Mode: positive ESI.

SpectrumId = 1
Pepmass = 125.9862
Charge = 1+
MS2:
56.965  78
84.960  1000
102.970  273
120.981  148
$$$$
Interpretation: Probably not a sample metabolite as such: calcium adduct ion, CaC3H4NO2+. Confidence 0.65. Eluted at 62 s.

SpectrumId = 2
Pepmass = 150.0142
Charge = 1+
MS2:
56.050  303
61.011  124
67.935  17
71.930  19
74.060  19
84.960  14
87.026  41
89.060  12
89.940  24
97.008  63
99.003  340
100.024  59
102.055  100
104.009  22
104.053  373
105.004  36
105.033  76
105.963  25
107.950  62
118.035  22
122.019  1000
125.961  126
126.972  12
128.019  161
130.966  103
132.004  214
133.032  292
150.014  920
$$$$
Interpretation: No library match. No formula scored well. Neutral losses: H2O to 132.004, CO to 122.019. Eluted at 65 s.

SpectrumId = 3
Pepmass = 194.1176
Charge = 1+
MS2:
58.066  143 C3H8N+
89.060  19
107.049  25 C7H7O+ (C4H9NO lost)
135.044  509 C8H7O2+ (C3H9N lost)
136.048  15
170.973  16
194.118  1000 C11H16NO2+ precursor
$$$$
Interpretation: Tentatively (4-carboxyphenyl)methyl-trimethylazanium, C[N+](C)(C)Cc1ccc(C(=O)O)cc1 (C11H16NO2, [M]+). Confidence 0.58. Eluted at 65 s.
Ranked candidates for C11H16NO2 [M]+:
  (4-carboxyphenyl)methyl-trimethylazanium, C[N+](C)(C)Cc1ccc(C(=O)O)cc1, p=0.58
  (3-carboxyphenyl)methyl-trimethylazanium, C[N+](C)(C)Cc1cccc(C(=O)O)c1, p=0.06
  not listed, p=0.36

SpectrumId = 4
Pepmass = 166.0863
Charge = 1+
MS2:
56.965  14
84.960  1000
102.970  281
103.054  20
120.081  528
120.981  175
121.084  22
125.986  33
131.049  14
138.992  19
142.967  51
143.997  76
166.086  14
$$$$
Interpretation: Composition C9H12NO2+; not identified further. Much of the strong signal is not assigned to this ion. Eluted at 58 s.

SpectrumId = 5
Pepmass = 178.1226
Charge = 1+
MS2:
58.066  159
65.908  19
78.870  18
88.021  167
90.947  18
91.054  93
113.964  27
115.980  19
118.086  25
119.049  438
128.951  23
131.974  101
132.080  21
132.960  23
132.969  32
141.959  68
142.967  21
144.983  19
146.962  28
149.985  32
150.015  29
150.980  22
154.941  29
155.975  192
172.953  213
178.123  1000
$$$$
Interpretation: Best ion formula, uncertain: C11H16NO+. Eluted at 53 s.

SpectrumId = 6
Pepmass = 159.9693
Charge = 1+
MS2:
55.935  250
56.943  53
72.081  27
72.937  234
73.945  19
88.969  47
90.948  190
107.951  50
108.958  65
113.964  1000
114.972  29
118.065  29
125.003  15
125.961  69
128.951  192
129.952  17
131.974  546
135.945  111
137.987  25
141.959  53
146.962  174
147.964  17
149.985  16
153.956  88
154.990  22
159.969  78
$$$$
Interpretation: Likely inorganic or metal-containing ion. Confidence 0.80. Eluted at 65 s.

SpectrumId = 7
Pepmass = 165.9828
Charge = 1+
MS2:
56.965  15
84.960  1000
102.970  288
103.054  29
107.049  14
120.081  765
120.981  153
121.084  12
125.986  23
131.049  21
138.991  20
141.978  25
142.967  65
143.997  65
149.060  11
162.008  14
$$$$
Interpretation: Likely inorganic or metal-containing ion. A better scan would help confirm this. Confidence 0.78. Eluted at 50 s.

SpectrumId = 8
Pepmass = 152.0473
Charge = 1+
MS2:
56.050  8
58.066  163 C3H8N+ (C3H3KO lost)
59.073  270
70.942  11
84.960  17
86.992  7
89.060  13
92.950  17
100.024  70
101.026  9
105.003  40
106.004  11
110.009  9
111.968  35
113.963  12
118.035  13
128.019  126
129.020  36
129.979  12
130.017  12
146.030  20
152.047  1000 C6H11KNO+ precursor
$$$$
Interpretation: Best ion formula, uncertain: C6H11KNO+. Another ion of the same compound would help confirm this. Confidence 0.86. Eluted at 63 s.

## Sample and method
This injection: blank or medium control
